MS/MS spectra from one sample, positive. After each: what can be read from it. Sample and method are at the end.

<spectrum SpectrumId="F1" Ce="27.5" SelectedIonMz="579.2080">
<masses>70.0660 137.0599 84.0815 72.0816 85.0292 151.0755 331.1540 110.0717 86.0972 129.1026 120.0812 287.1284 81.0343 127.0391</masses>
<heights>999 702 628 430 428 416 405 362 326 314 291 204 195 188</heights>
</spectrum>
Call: Low-mass fragments fit 129.1026 C6H13N2O+, 127.0391 C6H7O3+, 120.0812 C8H10N+, 110.0717 C5H8N3+, 86.0972 C5H12N+, 84.0815 C5H10N+.

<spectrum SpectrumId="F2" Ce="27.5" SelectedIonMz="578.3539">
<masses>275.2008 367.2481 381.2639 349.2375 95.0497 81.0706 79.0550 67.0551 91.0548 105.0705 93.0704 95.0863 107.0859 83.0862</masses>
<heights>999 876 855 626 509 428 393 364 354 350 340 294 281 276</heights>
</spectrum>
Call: Low-mass fragments fit 107.0859 C8H11+, 105.0705 C8H9+, 95.0863 C7H11+, 95.0497 C6H7O+, 93.0704 C7H9+, 91.0548 C7H7+, 83.0862 C6H11+.

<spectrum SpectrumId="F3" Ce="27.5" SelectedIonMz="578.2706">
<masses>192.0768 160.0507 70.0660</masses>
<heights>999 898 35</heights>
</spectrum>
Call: Tentative formulas, best first: C28H40N3O10+ 0.33.

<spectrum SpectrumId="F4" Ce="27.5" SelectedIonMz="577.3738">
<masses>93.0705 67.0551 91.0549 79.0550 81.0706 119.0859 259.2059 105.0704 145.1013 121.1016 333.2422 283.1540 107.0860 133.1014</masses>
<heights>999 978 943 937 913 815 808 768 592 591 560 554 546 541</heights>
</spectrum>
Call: Low-mass fragments fit 145.1013 C11H13+, 133.1014 C10H13+, 121.1016 C9H13+, 119.0859 C9H11+, 107.0860 C8H11+, 105.0704 C8H9+, 93.0705 C7H9+, 91.0549 C7H7+.

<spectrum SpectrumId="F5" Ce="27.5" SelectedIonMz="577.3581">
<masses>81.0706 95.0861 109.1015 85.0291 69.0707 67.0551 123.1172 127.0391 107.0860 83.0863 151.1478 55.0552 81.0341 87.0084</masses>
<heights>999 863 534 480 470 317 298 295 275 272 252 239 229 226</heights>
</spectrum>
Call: Tentative composition C28H50N4NaO7+. This spectrum alone may not be enough to confirm it.
Assigned peaks: 151.1478 = C11H19+ | 127.0391 = C6H7O3+ | 123.1172 = C9H15+ | 109.1015 = C8H13+ | 107.0860 = C8H11+ | 95.0861 = C7H11+ | 87.0084 = C3H3O3+ | 85.0291 = C4H5O2+ | 83.0863 = C6H11+ | 81.0706 = C6H9+ | 81.0341 = C5H5O+ | 69.0707 = C5H9+ | 67.0551 = C5H7+ | 55.0552 = C4H7+

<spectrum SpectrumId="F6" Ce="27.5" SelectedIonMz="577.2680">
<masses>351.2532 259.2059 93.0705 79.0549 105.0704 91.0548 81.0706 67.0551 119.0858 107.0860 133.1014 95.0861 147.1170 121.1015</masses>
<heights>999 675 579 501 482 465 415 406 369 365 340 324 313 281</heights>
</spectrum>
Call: Tentatively the lipid SQMG 18:4 (C27H44O11S, [M+H]+).
Assigned peaks: 351.2532 = C21H35O4+ | 259.2059 = C18H27O+ | 147.1170 = C11H15+ | 133.1014 = C10H13+ | 121.1015 = C9H13+ | 119.0858 = C9H11+ | 107.0860 = C8H11+ | 105.0704 = C8H9+ | 95.0861 = C7H11+ | 93.0705 = C7H9+ | 91.0548 = C7H7+ | 81.0706 = C6H9+ | 79.0549 = C6H7+ | 67.0551 = C5H7+

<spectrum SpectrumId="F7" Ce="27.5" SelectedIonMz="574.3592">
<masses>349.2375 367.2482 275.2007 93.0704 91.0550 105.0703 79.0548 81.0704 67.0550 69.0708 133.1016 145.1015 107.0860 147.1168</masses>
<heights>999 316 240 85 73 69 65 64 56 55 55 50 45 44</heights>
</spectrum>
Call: Tentative composition C30H48N5O6+. This spectrum alone may not be enough to confirm it.
Assigned peaks: 367.2482 = C21H35O5+ | 349.2375 = C21H33O4+ | 275.2007 = C18H27O2+ | 147.1168 = C11H15+ | 145.1015 = C11H13+ | 133.1016 = C10H13+ | 107.0860 = C8H11+ | 105.0703 = C8H9+ | 93.0704 = C7H9+ | 91.0550 = C7H7+ | 81.0704 = C6H9+ | 79.0548 = C6H7+ | 69.0708 = C5H9+ | 67.0550 = C5H7+

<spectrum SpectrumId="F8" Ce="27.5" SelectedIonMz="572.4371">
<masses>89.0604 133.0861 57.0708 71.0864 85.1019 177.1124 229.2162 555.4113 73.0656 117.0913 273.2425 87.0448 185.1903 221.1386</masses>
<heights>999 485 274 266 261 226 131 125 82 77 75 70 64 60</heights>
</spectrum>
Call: Tentatively CCCCCCCCCCOCCOCCOCCOCCOCCOCCOCCOCCOCCO or a related isomer (C28H58O10, [M+NH4]+).
Assigned peaks: 555.4113 = C28H59O10+ (loss of NH3) | 273.2425 = C16H33O3+ | 229.2162 = C14H29O2+ | 221.1386 = C10H21O5+ | 185.1903 = C12H25O+ | 177.1124 = C8H17O4+ | 133.0861 = C6H13O3+ | 117.0913 = C6H13O2+ | 89.0604 = C4H9O2+ | 87.0448 = C4H7O2+ | 85.1019 = C6H13+ | 73.0656 = C4H9O+ | 71.0864 = C5H11+ | 57.0708 = C4H9+
Possible structures for C28H58O10 [M+NH4]+ (probability): CCCCCCCCCCOCCOCCOCCOCCOCCOCCOCCOCCOCCO: 53% | CC(C)CCCCCCCOCCOCCOCCOCCOCCOCCOCCOCCOCCO: 4% | none of these: 43%

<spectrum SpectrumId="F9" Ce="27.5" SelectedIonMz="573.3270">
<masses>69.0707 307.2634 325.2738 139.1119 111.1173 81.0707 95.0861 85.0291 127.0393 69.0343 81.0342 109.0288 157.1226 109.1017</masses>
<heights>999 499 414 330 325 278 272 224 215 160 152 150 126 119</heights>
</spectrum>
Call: Likely formula C29H48O11 ([M+H]+, ion C29H49O11+).
Assigned peaks: 325.2738 = C20H37O3+ | 307.2634 = C20H35O2+ | 157.1226 = C9H17O2+ | 139.1119 = C9H15O+ | 127.0393 = C6H7O3+ | 111.1173 = C8H15+ | 109.1017 = C8H13+ | 109.0288 = C6H5O2+ | 95.0861 = C7H11+ | 85.0291 = C4H5O2+ | 81.0707 = C6H9+ | 81.0342 = C5H5O+ | 69.0707 = C5H9+ | 69.0343 = C4H5O+

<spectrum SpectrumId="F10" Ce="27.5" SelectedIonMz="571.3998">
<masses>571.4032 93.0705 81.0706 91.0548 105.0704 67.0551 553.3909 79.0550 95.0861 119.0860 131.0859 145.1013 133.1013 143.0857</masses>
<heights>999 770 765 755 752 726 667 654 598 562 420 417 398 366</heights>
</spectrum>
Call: Mass differences fit H2O to 553.3909. Low-mass fragments fit 145.1013 C11H13+, 143.0857 C11H11+, 133.1013 C10H13+, 131.0859 C10H11+, 119.0860 C9H11+, 105.0704 C8H9+, 95.0861 C7H11+, 93.0705 C7H9+, 91.0548 C7H7+.

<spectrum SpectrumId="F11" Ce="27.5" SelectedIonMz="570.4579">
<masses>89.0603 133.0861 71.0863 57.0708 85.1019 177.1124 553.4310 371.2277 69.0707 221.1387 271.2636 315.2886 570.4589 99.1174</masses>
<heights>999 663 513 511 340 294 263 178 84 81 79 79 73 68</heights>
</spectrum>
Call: Tentatively CCCCCCCCCCCCCOCCOCCOCCOCCOCCOCCOCCOCCO or a related isomer (C29H60O9, [M+NH4]+). Likely class: Organooxygen compounds.
Assigned peaks: 570.4589 = C29H64NO9+ (precursor) | 553.4310 = C29H61O9+ (loss of NH3) | 371.2277 = C16H35O9+ | 271.2636 = C17H35O2+ | 221.1387 = C10H21O5+ | 177.1124 = C8H17O4+ | 133.0861 = C6H13O3+ | 99.1174 = C7H15+ | 89.0603 = C4H9O2+ | 85.1019 = C6H13+ | 71.0863 = C5H11+ | 69.0707 = C5H9+ | 57.0708 = C4H9+
Possible structures for C29H60O9 [M+NH4]+ (probability): CCCCCCCCCCCCCOCCOCCOCCOCCOCCOCCOCCOCCO: 41% | CC(C)CCCCCCCCCCOCCOCCOCCOCCOCCOCCOCCOCCO: 10% | none of these: 49%

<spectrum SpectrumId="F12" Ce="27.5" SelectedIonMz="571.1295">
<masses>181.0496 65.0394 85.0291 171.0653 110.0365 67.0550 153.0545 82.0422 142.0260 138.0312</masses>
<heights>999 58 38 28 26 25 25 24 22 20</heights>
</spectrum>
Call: Unassigned.

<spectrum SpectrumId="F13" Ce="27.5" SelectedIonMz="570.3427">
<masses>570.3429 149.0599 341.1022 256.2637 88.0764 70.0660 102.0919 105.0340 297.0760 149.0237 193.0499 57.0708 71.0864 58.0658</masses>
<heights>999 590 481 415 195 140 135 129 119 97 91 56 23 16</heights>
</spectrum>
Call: Tentative formulas, best first: C33H48NO7+ 0.79. If C33H48NO7+: fragments: 341.1022 C19H17O6+, 297.0760 C17H13O5+, 256.2637 C16H34NO+, 193.0499 C10H9O4+, 149.0599 C9H9O2+, 149.0237 C8H5O3+, 105.0340 C7H5O+, 102.0919 C5H12NO+, 88.0764 C4H10NO+, 70.0660 C4H8N+, 57.0708 C4H9+.

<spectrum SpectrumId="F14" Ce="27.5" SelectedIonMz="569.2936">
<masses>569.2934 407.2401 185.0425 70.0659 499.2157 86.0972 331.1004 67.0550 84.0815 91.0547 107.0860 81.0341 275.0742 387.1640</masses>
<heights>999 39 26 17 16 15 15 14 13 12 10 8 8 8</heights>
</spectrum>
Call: Low-mass fragments fit 107.0860 C8H11+, 91.0547 C7H7+, 86.0972 C5H12N+, 84.0815 C5H10N+, 81.0341 C5H5O+.

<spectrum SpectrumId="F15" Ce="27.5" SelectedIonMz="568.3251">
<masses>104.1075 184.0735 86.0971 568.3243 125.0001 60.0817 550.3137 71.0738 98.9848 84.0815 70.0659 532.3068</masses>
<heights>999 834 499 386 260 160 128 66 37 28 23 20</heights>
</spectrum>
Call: Tentatively the lipid PC 18:1;O2 (C26H50NO10P, [M+H]+).
Assigned peaks: 568.3243 = C26H51NO10P+ (precursor) | 550.3137 = C26H49NO9P+ (loss of H2O) | 184.0735 = C5H15NO4P+ | 125.0001 = C2H6O4P+ | 104.1075 = C5H14NO+ | 86.0971 = C5H12N+ | 60.0817 = C3H10N+

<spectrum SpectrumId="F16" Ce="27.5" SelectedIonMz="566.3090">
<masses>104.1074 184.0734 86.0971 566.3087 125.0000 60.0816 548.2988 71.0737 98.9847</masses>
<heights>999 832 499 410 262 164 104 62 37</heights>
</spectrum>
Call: Tentative formulas, best first: C31H45NNaO7+ 0.78. If right, neutral C31H45NO7, [M+Na]+. If C31H45NNaO7+: main product ions: 548.2988 C31H43NNaO6+, 184.0734 C10H11NNaO+, 104.1074 C5H14NO+, 86.0971 C5H12N+, 60.0816 C3H10N+. Mass differences fit H2O to 548.2988.

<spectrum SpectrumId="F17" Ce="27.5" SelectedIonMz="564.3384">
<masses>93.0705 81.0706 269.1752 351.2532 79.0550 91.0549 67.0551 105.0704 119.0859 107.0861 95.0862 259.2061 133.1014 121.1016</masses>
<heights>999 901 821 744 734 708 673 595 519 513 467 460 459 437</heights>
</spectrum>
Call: Likely formula C27H46O11 ([M+NH4]+, ion C27H50NO11+).
Assigned peaks: 351.2532 = C21H35O4+ | 269.1752 = C15H25O4+ | 259.2061 = C18H27O+ | 133.1014 = C10H13+ | 121.1016 = C9H13+ | 119.0859 = C9H11+ | 107.0861 = C8H11+ | 105.0704 = C8H9+ | 95.0862 = C7H11+ | 93.0705 = C7H9+ | 91.0549 = C7H7+ | 81.0706 = C6H9+ | 79.0550 = C6H7+ | 67.0551 = C5H7+

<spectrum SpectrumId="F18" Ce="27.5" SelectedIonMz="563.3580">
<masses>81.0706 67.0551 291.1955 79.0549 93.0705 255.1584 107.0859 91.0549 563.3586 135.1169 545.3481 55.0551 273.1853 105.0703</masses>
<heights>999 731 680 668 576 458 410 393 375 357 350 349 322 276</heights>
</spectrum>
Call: Tentative composition C32H51O8+.
Assigned peaks: 563.3586 = C32H51O8+ (precursor) | 545.3481 = C32H49O7+ (loss of H2O) | 291.1955 = C18H27O3+ | 273.1853 = C18H25O2+ | 135.1169 = C10H15+ | 107.0859 = C8H11+ | 105.0703 = C8H9+ | 93.0705 = C7H9+ | 91.0549 = C7H7+ | 81.0706 = C6H9+ | 79.0549 = C6H7+ | 67.0551 = C5H7+ | 55.0551 = C4H7+

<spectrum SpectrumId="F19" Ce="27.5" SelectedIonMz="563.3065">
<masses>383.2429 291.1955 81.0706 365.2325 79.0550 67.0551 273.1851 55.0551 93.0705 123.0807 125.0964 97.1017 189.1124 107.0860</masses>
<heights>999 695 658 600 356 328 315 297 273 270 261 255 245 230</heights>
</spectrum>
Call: Mass differences fit C6H12O6 to 383.2429. Low-mass fragments fit 125.0964 C8H13O+, 123.0807 C8H11O+, 107.0860 C8H11+, 97.1017 C7H13+, 93.0705 C7H9+, 81.0706 C6H9+.

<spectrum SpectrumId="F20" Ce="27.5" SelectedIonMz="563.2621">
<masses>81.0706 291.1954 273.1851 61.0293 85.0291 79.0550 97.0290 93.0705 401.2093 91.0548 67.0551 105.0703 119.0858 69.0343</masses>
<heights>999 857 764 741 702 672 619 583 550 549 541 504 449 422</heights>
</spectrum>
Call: Tentative formulas, best first: C26H44O11P+ 0.29; C31H40NaO8+ 0.13. Mass differences fit C6H10O5 to 401.2093. Low-mass fragments fit 119.0858 C9H11+, 105.0703 C8H9+, 97.0290 C5H5O2+, 93.0705 C7H9+, 91.0548 C7H7+, 85.0291 C4H5O2+, 81.0706 C6H9+, 79.0550 C6H7+.

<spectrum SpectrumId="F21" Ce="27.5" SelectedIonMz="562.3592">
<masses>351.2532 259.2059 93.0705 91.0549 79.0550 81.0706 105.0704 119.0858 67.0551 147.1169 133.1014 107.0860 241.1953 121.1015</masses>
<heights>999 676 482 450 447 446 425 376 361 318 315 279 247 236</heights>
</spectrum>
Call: Likely formula C28H48O10 ([M+NH4]+, ion C28H52NO10+).
Assigned peaks: 351.2532 = C21H35O4+ | 259.2059 = C18H27O+ | 241.1953 = C18H25+ | 147.1169 = C11H15+ | 133.1014 = C10H13+ | 121.1015 = C9H13+ | 119.0858 = C9H11+ | 107.0860 = C8H11+ | 105.0704 = C8H9+ | 93.0705 = C7H9+ | 91.0549 = C7H7+ | 81.0706 = C6H9+ | 79.0550 = C6H7+ | 67.0551 = C5H7+

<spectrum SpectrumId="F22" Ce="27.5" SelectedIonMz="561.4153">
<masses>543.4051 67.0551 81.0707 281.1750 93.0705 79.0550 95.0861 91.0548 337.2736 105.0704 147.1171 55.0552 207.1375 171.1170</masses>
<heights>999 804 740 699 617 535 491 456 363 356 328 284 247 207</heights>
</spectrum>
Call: Tentative composition C34H57O6+.
Assigned peaks: 543.4051 = C34H55O5+ (loss of H2O) | 337.2736 = C21H37O3+ | 281.1750 = C16H25O4+ | 207.1375 = C13H19O2+ | 171.1170 = C13H15+ | 147.1171 = C11H15+ | 105.0704 = C8H9+ | 95.0861 = C7H11+ | 93.0705 = C7H9+ | 91.0548 = C7H7+ | 81.0707 = C6H9+ | 79.0550 = C6H7+ | 67.0551 = C5H7+ | 55.0552 = C4H7+

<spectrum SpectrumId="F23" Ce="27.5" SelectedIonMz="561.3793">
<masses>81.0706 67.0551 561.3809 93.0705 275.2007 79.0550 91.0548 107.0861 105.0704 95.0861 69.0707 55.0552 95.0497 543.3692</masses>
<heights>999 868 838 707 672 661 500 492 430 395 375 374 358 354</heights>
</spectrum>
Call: Likely formula C33H52O7 ([M+H]+, ion C33H53O7+).
Assigned peaks: 561.3809 = C33H53O7+ (precursor) | 543.3692 = C33H51O6+ (loss of H2O) | 275.2007 = C18H27O2+ | 107.0861 = C8H11+ | 105.0704 = C8H9+ | 95.0861 = C7H11+ | 95.0497 = C6H7O+ | 93.0705 = C7H9+ | 91.0548 = C7H7+ | 81.0706 = C6H9+ | 79.0550 = C6H7+ | 69.0707 = C5H9+ | 67.0551 = C5H7+ | 55.0552 = C4H7+

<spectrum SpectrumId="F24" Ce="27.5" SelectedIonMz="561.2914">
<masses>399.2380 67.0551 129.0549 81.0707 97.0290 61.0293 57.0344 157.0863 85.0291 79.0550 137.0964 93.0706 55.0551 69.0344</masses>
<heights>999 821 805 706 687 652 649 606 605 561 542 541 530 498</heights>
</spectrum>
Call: Tentative composition C27H45O12+.
Assigned peaks: 399.2380 = C21H35O7+ | 157.0863 = C8H13O3+ | 137.0964 = C9H13O+ | 129.0549 = C6H9O3+ | 97.0290 = C5H5O2+ | 93.0706 = C7H9+ | 85.0291 = C4H5O2+ | 81.0707 = C6H9+ | 79.0550 = C6H7+ | 69.0344 = C4H5O+ | 67.0551 = C5H7+ | 61.0293 = C2H5O2+ | 57.0344 = C3H5O+ | 55.0551 = C4H7+

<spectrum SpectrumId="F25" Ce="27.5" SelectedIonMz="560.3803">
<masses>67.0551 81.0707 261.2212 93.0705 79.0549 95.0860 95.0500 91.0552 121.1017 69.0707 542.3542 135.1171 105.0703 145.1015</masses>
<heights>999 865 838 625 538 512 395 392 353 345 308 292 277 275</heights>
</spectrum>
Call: Low-mass fragments fit 145.1015 C11H13+, 135.1171 C10H15+, 121.1017 C9H13+, 105.0703 C8H9+, 95.0860 C7H11+, 93.0705 C7H9+, 79.0549 C6H7+.

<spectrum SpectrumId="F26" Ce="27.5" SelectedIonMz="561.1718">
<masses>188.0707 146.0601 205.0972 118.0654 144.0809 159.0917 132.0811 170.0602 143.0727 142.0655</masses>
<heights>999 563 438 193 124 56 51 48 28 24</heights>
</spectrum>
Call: Tentative formulas, best first: C26H29N2O12+ 0.65. If C26H29N2O12+: fragments: 205.0972 C11H13N2O2+, 188.0707 C11H10NO2+, 170.0602 C11H8NO+, 159.0917 C10H11N2+, 146.0601 C9H8NO+, 144.0809 C10H10N+, 132.0811 C9H10N+, 118.0654 C8H8N+.

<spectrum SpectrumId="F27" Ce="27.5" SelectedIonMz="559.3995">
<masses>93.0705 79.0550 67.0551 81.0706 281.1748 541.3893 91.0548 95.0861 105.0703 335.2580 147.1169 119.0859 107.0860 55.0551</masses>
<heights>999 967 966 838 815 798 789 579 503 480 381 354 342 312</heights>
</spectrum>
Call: Tentative composition C34H55O6+.
Assigned peaks: 541.3893 = C34H53O5+ (loss of H2O) | 335.2580 = C21H35O3+ | 281.1748 = C16H25O4+ | 147.1169 = C11H15+ | 119.0859 = C9H11+ | 107.0860 = C8H11+ | 105.0703 = C8H9+ | 95.0861 = C7H11+ | 93.0705 = C7H9+ | 91.0548 = C7H7+ | 81.0706 = C6H9+ | 79.0550 = C6H7+ | 67.0551 = C5H7+ | 55.0551 = C4H7+

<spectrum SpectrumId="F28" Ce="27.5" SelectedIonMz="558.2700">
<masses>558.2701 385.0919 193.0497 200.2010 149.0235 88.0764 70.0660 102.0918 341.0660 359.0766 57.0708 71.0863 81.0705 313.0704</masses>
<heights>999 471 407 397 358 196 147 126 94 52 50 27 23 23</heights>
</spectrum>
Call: Tentative formulas, best first: C30H40NO9+ 0.76. If C30H40NO9+: assigned ions: 385.0919 C20H17O8+, 359.0766 C18H15O8+, 341.0660 C18H13O7+, 313.0704 C17H13O6+, 200.2010 C12H26NO+, 193.0497 C10H9O4+, 149.0235 C8H5O3+, 81.0705 C6H9+, 71.0863 C5H11+, 57.0708 C4H9+.

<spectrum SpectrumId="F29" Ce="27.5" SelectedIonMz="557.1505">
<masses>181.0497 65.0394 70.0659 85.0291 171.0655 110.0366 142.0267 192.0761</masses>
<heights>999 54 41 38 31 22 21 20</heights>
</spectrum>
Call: No confident match or formula.

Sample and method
Source given for the study: Begonia cucullata
Instrument: Q Exactive
Dataset: Reference metabolome of Begonia cucullata, several tissues, redundant spectra removed
